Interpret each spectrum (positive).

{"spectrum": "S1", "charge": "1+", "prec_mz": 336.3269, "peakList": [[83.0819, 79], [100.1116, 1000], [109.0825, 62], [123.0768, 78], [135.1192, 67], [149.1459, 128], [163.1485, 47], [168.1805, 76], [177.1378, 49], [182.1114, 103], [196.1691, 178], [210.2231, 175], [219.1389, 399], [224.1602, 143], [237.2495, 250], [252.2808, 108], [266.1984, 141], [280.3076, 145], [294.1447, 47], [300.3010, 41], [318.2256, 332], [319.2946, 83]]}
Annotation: Tentative composition C22H42NO+. Some main peaks are unassigned, so the spectrum may be mixed. Retention time: 10.8 min.

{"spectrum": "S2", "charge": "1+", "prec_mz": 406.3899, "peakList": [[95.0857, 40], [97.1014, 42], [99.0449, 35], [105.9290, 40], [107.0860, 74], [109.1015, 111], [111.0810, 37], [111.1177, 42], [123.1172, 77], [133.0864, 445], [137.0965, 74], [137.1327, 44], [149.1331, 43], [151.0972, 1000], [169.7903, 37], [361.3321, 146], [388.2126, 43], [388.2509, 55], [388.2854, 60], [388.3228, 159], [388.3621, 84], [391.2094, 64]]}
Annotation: Tentative composition C23H52NO4+. Confidence 0.61. Retention time: 10.8 min.
Peaks:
  361.3321 = C21H45O4+
  151.0972 = C6H15O4+
  149.1331 = C11H17+
  137.1327 = C10H17+
  137.0965 = C9H13O+
  123.1172 = C9H15+
  111.1177 = C8H15+
  109.1015 = C8H13+
  107.0860 = C8H11+
  97.1014 = C7H13+
  95.0857 = C7H11+
Ranked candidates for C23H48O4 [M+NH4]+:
  39% 2-[2-(2-heptadecoxyethoxy)ethoxy]ethanol, CCCCCCCCCCCCCCCCCOCCOCCOCCO
  61% not listed

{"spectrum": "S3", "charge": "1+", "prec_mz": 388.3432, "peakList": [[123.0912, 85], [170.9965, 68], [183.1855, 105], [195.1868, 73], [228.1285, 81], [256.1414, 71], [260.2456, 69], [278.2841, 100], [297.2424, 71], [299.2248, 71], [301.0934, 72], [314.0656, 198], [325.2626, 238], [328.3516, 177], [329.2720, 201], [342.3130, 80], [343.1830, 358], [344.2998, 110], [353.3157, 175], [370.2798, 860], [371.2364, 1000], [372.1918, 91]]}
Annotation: Tentative composition C22H46NO4+. This scan alone may not settle the call. Some main peaks are unassigned, so the spectrum may be mixed. Retention time: 11.0 min.

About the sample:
Source: Homo sapiens
Instrument: LTQ Orbitrap Velos
Treatment: mock infection
Strain: HEK293T-ACE2
Material: cells
Time: 24 h
Data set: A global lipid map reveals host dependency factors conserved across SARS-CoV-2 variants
